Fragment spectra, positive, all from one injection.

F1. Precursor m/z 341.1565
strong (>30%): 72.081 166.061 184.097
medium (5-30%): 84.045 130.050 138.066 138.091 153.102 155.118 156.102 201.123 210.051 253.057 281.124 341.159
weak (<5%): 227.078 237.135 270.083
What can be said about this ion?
Ranked ion formulas (unconfirmed): C13H21N6O5+, score 0.64. Top candidate: [M+H]+ of C13H20N6O5. Under C13H21N6O5+: fragments: 281.124 C12H17N4O4+, 270.083 C9H12N5O5+, 253.057 C9H9N4O5+, 237.135 C11H17N4O2+, 227.078 C8H11N4O4+, 210.051 C8H8N3O4+, 201.123 C9H17N2O3+, 184.097 C9H14NO3+, 166.061 C7H8N3O2+, 156.102 C8H14NO2+, 155.118 C8H15N2O+, 153.102 C8H13N2O+, 138.091 C8H12NO+, 138.066 C6H8N3O+, 130.050 C5H8NO3+, 84.045 C4H6NO+, 72.081 C4H10N+. Observed at 4.5 min.

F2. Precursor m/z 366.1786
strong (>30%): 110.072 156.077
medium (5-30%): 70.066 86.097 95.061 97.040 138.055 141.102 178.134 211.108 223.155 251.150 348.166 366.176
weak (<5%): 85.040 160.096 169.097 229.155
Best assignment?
Ranked ion formulas (unconfirmed): C14H29N3O6P+, score 0.79. Top candidate: [M+H]+ of C14H28N3O6P. Under C14H29N3O6P+: fragments: 229.155 C11H21N2O3+, 211.108 C10H15N2O3+, 178.134 C10H16N3+, 169.097 C8H13N2O2+, 160.096 C7H14NO3+, 156.077 C6H10N3O2+, 141.102 C7H13N2O+, 138.055 C7H8NO2+, 110.072 C5H8N3+, 97.040 C4H5N2O+, 95.061 C5H7N2+, 86.097 C5H12N+, 70.066 C4H8N+. Observed at 4.6 min.

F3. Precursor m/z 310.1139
strong (>30%): 136.062 [C5H6N5+ loss of C7H10O5] 137.066
medium (5-30%): 70.066 [C4H8N+] 84.045 [C4H6NO+] 85.029 [C4H5O2+] 97.029 [C5H5O2+] 99.045 [C5H7O2+] 112.040 [C5H6NO2+ loss of C7H10N4O3] 113.043 114.055 [C5H8NO2+ loss of C7H8N4O3] 126.030 [C4H4N3O2+ loss of C8H12N2O3] 142.050 [C6H8NO3+ loss of C6H8N4O2] 143.054 158.053 203.074 251.095 265.126 293.118
What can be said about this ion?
Best ion formula, uncertain: C12H16N5O5+. Observed at 4.8 min.
Candidates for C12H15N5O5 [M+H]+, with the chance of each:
  CC(=O)OCC1OC(n2cnc3c(N)ncnc32)C(O)C1O 0.16
  CC(=O)Nc1ncnc2c1ncn2C1OC(CO)C(O)C1O 0.04
  none of these 0.80

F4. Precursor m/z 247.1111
strong (>30%): 70.066 [C4H8N+ loss of C6H11NO3S] 106.049 116.071 [C5H10NO2+ loss of C5H9NOS]
medium (5-30%): 72.082 [C4H10N+ loss of C6H9NO3S] 74.061 [C3H8NO+ loss of C7H11NO2S] 84.045 [C4H6NO+ loss of C6H13NO2S] 84.082 [C5H10N+ loss of C5H9NO3S] 86.007 [C3H4NS+ loss of C7H15NO3] 86.097 [C5H12N+ loss of C5H7NO3S] 90.038 [C3H8NS+ loss of C7H11NO3] 98.060 [C5H8NO+ loss of C5H11NO2S] 98.985 100.989 104.054 [C4H10NS+ loss of C6H9NO3] 120.081 [C8H10N+ loss of C2H9NO3S] 132.012 [C4H6NO2S+ loss of C6H13NO] 160.040 231.041
Which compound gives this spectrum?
Tentatively Methionylproline, CSCCC(N)C(=O)N1CCCC1C(=O)O or a related isomer (C10H18N2O3S, [M+H]+). Class: Carboxylic acids and derivatives. This scan alone may not settle the call. Observed at 4.7 min.
Candidates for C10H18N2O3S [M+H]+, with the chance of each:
  Methionylproline, CSCCC(N)C(=O)N1CCCC1C(=O)O 0.67
  none of these 0.33

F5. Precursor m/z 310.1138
strong (>30%): 136.062 [C5H6N5+ loss of C7H10O5] 137.066
medium (5-30%): 70.066 [C4H8N+] 120.081 [C8H10N+ loss of C4H6N4O5] 126.030 [C4H4N3O2+ loss of C8H12N2O3] 293.119
weak (<5%): 99.045 [C5H7O2+] 121.084 134.060
Identity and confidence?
Best ion formula, uncertain: C12H16N5O5+. Observed at 4.4 min.
Candidates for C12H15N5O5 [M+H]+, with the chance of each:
  CC(=O)OCC1OC(n2cnc3c(N)ncnc32)C(O)C1O 0.16
  CC(=O)Nc1ncnc2c1ncn2C1OC(CO)C(O)C1O 0.04
  none of these 0.80

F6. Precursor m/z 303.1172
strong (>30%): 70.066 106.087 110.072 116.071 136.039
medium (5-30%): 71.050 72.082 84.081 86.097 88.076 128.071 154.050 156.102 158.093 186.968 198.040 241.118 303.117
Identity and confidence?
By mass alone: 158.093 C6H12N3O2+, 156.102 C8H14NO2+, 154.050 C7H8NO3+, 128.071 C6H10NO2+, 116.071 C5H10NO2+, 110.072 C5H8N3+, 106.087 C4H12NO2+, 88.076 C4H10NO+, 86.097 C5H12N+, 84.081 C5H10N+. Observed at 4.7 min.

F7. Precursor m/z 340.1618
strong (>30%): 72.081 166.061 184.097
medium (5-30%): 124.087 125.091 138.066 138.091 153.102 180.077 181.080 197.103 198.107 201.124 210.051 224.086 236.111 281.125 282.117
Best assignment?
By mass alone: 153.102 C8H13N2O+, 138.091 C8H12NO+, 138.066 C6H8N3O+, 124.087 C6H10N3+, 72.081 C4H10N+. Observed at 4.7 min.

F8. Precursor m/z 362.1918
strong (>30%): 74.061 [C3H8NO+] 114.055 [C5H8NO2+] 185.092 [C8H13N2O3+ loss of C7H15NO4] 251.102 [C12H15N2O4+ loss of C3H13NO3] 328.150 [C14H22N3O6+ loss of CH6O]
medium (5-30%): 70.066 [C4H8N+] 72.082 [C4H10N+] 86.097 [C5H12N+] 98.061 [C5H8NO+] 118.087 [C5H12NO2+] 120.066 [C4H10NO3+] 144.066 [C6H10NO3+] 158.063 203.102 [C8H15N2O4+ loss of C7H13NO3] 221.095 242.034 247.074 286.139
What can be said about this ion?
Likely formula C15H27N3O7 ([M+H]+, ion C15H28N3O7+). Observed at 4.5 min.

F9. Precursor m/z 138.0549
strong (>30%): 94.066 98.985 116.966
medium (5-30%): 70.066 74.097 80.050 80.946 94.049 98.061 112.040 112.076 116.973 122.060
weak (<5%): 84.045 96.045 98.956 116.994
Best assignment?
Composition C7H8NO2+; not identified further. May be an in-source fragment. Some main peaks are unassigned, so the spectrum may be mixed. Observed at 4.5 min.

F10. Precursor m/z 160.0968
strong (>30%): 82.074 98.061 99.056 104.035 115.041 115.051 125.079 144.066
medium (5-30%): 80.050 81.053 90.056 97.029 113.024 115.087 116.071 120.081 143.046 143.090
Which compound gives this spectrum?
Likely formula C7H13NO3 ([M+H]+, ion C7H14NO3+). Some main peaks are unassigned, so the spectrum may be mixed. Observed at 4.6 min.

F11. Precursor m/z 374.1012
strong (>30%): 97.076 [C5H9N2+] 98.060 [C5H8NO+] 143.082 [C6H11N2O2+] 144.066 [C6H10NO3+] 155.081 [C7H11N2O2+] 156.011 [C6H6NO2S+] 185.038 [C7H9N2O2S+ loss of C7H11NO5]
medium (5-30%): 70.066 [C4H8N+] 108.069 [C6H8N2+•] 112.040 [C5H6NO2+] 141.048 [C6H9N2S+] 174.022 [C6H8NO3S+] 183.076 [C8H11N2O3+ loss of C6H9NO4S] 201.087 [C8H13N2O4+ loss of C6H7NO3S] 224.066 [C9H10N3O4+ loss of C5H10O3S] 242.077 [C9H12N3O5+ loss of C5H8O2S] 312.101 374.101 [C14H20N3O7S+ (precursor)]
What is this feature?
Tentatively Deacetylcephalosporin C, NC(CCCC(=O)NC1C(=O)N2C(C(=O)O)=C(CO)CSC12)C(=O)O or a related isomer (C14H19N3O7S, [M+H]+). Class: Lactams. Observed at 4.7 min.
Candidates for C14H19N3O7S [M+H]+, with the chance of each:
  Deacetylcephalosporin C, NC(CCCC(=O)NC1C(=O)N2C(C(=O)O)=C(CO)CSC12)C(=O)O 0.28
  C=C1CSC(C(NC(=O)CCCC(N)C(=O)O)C(=O)O)N=C1C(=O)O 0.04
  none of these 0.68

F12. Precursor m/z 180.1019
strong (>30%): 119.049 [C8H7O+ loss of C2H7NO] 123.044 [C7H7O2+ loss of C3H7N] 136.076 [C8H10NO+ loss of C2H4O] 136.103 165.055
medium (5-30%): 70.066 [C4H8N+ loss of C6H6O2] 84.045 [C4H6NO+ loss of C6H8O] 91.055 [C7H7+ loss of C3H7NO2] 95.050 [C6H7O+ loss of C4H7NO] 96.045 [C5H6NO+ loss of C5H8O] 110.097 [C7H12N+ loss of C3H2O2] 134.096 [C9H12N+ loss of CH2O2] 136.039 [C7H6NO2+ loss of C3H8] 138.055 [C7H8NO2+ loss of C3H6] 147.044 154.050 154.086 [C8H12NO2+ loss of C2H2] 164.071 [C9H10NO2+ loss of CH4]
Annotation?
Likely formula C10H13NO2 ([M+H]+, ion C10H14NO2+). Observed at 4.5 min.

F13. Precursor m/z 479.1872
strong (>30%): 138.055 [C7H8NO2+] 139.059
medium (5-30%): 84.045 [C4H6NO+] 96.045 [C5H6NO+] 98.061 [C5H8NO+] 126.055 [C6H8NO2+] 127.059 140.060 144.066 [C6H10NO3+] 145.069 168.066 [C8H10NO3+] 169.069 186.076 [C8H12NO4+] 187.080 188.081 204.087 [C8H14NO5+] 205.090 206.092
Best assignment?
[M+H-H2O]+ of C19H32N2O13; probably (NAG)(NAM)-None, CC(=O)NC1C(OC2C(CO)OC(O)C(NC(C)=O)C2OC(C)C(=O)O)OC(CO)C(O)C1O or a near isomer. Class: Organooxygen compounds. Observed at 4.4 min.
Candidates, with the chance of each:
  (NAG)(NAM)-None, CC(=O)NC1C(OC2C(CO)OC(O)C(NC(C)=O)C2OC(C)C(=O)O)OC(CO)C(O)C1O as [M+H-H2O]+ 0.12
  (NAG)(anNAM)-None, CC(=O)NC1C(OC2C3COC(O3)C(NC(C)=O)C2OC(C)C(=O)O)OC(CO)C(O)C1O as [M+H]+ 0.04
  none of these 0.84

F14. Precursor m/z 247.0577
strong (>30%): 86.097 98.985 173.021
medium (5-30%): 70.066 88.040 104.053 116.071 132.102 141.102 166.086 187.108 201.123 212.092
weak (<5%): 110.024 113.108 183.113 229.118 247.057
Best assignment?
By mass alone: 116.071 C5H10NO2+, 88.040 C3H6NO2+, 86.097 C5H12N+. Observed at 4.5 min.

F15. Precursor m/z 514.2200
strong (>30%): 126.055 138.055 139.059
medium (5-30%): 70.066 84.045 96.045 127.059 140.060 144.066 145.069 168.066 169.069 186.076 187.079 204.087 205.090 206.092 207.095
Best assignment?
By mass alone: 168.066 C8H10NO3+, 144.066 C6H10NO3+, 138.055 C7H8NO2+, 126.055 C6H8NO2+, 96.045 C5H6NO+, 84.045 C4H6NO+. Observed at 4.4 min.

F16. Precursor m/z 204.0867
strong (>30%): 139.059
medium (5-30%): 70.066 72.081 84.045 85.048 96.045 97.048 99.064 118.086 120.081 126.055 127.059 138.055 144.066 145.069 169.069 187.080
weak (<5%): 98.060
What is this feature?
Composition C8H14NO5+; not identified further. May be an in-source fragment. Observed at 4.4 min.

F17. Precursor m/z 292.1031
strong (>30%): 92.071 [C3H10NO2+] 98.061 [C5H8NO+ loss of C6H10O7] 131.082 142.050 [C6H8NO3+ loss of C5H10O5] 149.092 160.061 [C6H10NO4+ loss of C5H8O4]
medium (5-30%): 70.066 [C4H8N+] 74.061 [C3H8NO+] 110.061 [C6H8NO+ loss of C5H10O7] 112.040 [C5H6NO2+ loss of C6H12O6] 113.024 [C5H5O3+ loss of C6H13NO5] 114.055 [C5H8NO2+ loss of C6H10O6] 124.040 [C6H6NO2+ loss of C5H12O6] 138.055 [C7H8NO2+ loss of C4H10O6] 144.066 [C6H10NO3+ loss of C5H8O5] 202.071 [C8H12NO5+ loss of C3H6O3] 250.092 [C9H16NO7+ loss of C2H2O] 256.129
Identity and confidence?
Best ion formula, uncertain: C11H18NO8+. This scan alone may not settle the call. Observed at 4.6 min.
Candidates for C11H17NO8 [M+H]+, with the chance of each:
  CC(=O)OC(C)C(NC(CCC(=O)O)C(=O)O)C(=O)O 0.08
  O=C(O)CCCC(NC(CCC(=O)O)C(=O)O)C(=O)O 0.03
  none of these 0.89

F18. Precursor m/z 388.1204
strong (>30%): 164.068 [C7H11NNaO2+] 182.079 [C7H13NNaO3+] 226.069 [C8H13NNaO5+ loss of C6H10O5] 388.121 [C14H23NNaO10+ (precursor)]
medium (5-30%): 70.066 [C4H8N+] 72.082 [C4H10N+] 84.081 [C5H10N+] 86.061 [C4H8NO+] 86.097 [C5H12N+]
weak (<5%): 84.045 [C4H6NO+] 144.066 [C6H10NO3+] 168.066 [C8H10NO3+] 185.042 245.114 271.141
Annotation?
Likely formula C14H23NO10 ([M+Na]+, ion C14H23NNaO10+). Observed at 4.7 min.

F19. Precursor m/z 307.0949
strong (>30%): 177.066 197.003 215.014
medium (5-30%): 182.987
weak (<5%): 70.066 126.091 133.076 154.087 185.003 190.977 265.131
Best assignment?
Ranked ion formulas (unconfirmed): C14H16ClN4O2+, score 0.18. Observed at 4.8 min.

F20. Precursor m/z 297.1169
strong (>30%): 222.085 [C8H13N3NaO3+ loss of C2H5NO2] 240.095 [C8H15N3NaO4+ loss of C2H3NO] 266.075 [C9H13N3NaO5+ loss of CH5N] 297.117 [C10H18N4NaO5+ (precursor)]
medium (5-30%): 153.027 [C4H6N2NaO3+ loss of C6H12N2O2] 154.047 [C5H9NNaO3+ loss of C5H9N3O2] 163.048 [C6H8N2NaO2+ loss of C4H10N2O3] 179.079 [C7H12N2NaO2+ loss of C3H6N2O3] 184.069 [C5H11N3NaO3+ loss of C5H7NO2] 194.090 [C7H13N3NaO2+ loss of C3H5NO3] 223.069 [C8H12N2NaO4+ loss of C2H6N2O]
weak (<5%): 110.022 [C3H5NNaO2+ loss of C7H13N3O3] 127.048 [C3H8N2NaO2+ loss of C7H10N2O3] 138.064 193.058 [C7H10N2NaO3+ loss of C3H8N2O2]
What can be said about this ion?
Best ion formula, uncertain: C10H18N4NaO5+. Observed at 4.5 min.
Candidates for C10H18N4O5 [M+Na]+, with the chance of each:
  CNC(=O)NCC(NC(=O)CCNC(C)=O)C(=O)O (in silico) 0.13
  none of these 0.87

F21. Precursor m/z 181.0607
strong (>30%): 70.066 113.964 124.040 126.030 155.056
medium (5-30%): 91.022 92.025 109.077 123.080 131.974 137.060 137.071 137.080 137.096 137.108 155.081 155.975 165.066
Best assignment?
Best ion formula, uncertain: C8H9N2O3+. Observed at 4.7 min.

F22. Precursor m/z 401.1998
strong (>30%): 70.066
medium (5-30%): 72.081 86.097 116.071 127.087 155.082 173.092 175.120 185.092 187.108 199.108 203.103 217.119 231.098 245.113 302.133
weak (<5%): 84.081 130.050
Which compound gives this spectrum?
By mass alone: 173.092 C7H13N2O3+, 155.082 C7H11N2O2+, 127.087 C6H11N2O+, 116.071 C5H10NO2+, 86.097 C5H12N+, 70.066 C4H8N+. Observed at 4.6 min.

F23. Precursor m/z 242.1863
strong (>30%): 72.045 [C3H6NO+ loss of C9H18N2O] 114.055 [C5H8NO2+ loss of C7H16N2]
medium (5-30%): 70.066 [C4H8N+ loss of C8H16N2O2] 72.081 [C4H10N+ loss of C8H14N2O2] 84.081 [C5H10N+ loss of C7H14N2O2] 86.097 [C5H12N+ loss of C7H12N2O2]
weak (<5%): 84.045 85.040 129.102 [C6H13N2O+ loss of C6H11NO] 130.086 131.045 141.066 147.113 [C6H15N2O2+ loss of C6H9N]
Which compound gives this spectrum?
Composition C12H24N3O2+; not identified further. This scan alone may not settle the call. Observed at 4.5 min.
Candidates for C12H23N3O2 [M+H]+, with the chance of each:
  3-(4-aminobutyl)-6-(2-methylpropyl)piperazine-2,5-dione, CC(C)CC1NC(=O)C(CCCCN)NC1=O 0.33
  3-(4-aminobutyl)-6-[(2S)-butan-2-yl]piperazine-2,5-dione, CCC(C)C1NC(=O)C(CCCCN)NC1=O (in silico) 0.08
  none of these 0.59

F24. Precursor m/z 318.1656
strong (>30%): 86.097 [C5H12N+] 159.076 [C6H11N2O3+ loss of C7H13NO3] 201.098
medium (5-30%): 70.066 [C4H8N+] 72.081 [C4H10N+] 84.045 [C4H6NO+] 98.061 [C5H8NO+] 102.055 [C4H8NO2+] 114.055 [C5H8NO2+] 116.071 [C5H10NO2+] 124.039 [C6H6NO2+ loss of C7H18N2O4] 130.098 [C5H12N3O+ loss of C8H12O5] 132.102 [C6H14NO2+ loss of C7H10N2O4] 141.066 [C6H9N2O2+ loss of C7H15NO4] 158.092 [C6H12N3O2+ loss of C7H12O4] 175.119 187.071 [C7H11N2O4+ loss of C6H13NO2] 201.123 [C9H17N2O3+ loss of C4H7NO3]
What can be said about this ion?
Likely formula C13H23N3O6 ([M+H]+, ion C13H24N3O6+). This scan alone may not settle the call. Observed at 4.8 min.

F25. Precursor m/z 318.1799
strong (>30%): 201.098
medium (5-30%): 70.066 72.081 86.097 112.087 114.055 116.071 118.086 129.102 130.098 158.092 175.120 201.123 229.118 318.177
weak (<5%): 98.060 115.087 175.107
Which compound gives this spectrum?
By mass alone: 158.092 C6H12N3O2+, 130.098 C5H12N3O+, 129.102 C6H13N2O+, 118.086 C5H12NO2+, 116.071 C5H10NO2+, 114.055 C5H8NO2+, 112.087 C5H10N3+, 86.097 C5H12N+, 72.081 C4H10N+, 70.066 C4H8N+. Observed at 4.5 min.

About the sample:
Organism or sample type: Streptomyces clavuligerus
MS platform: Q Exactive
Study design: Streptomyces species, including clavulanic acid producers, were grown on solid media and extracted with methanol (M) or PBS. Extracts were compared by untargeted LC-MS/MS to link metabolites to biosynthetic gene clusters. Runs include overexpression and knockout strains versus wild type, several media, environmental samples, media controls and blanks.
Genotype: nocE overexpression
Extract: methanol
Data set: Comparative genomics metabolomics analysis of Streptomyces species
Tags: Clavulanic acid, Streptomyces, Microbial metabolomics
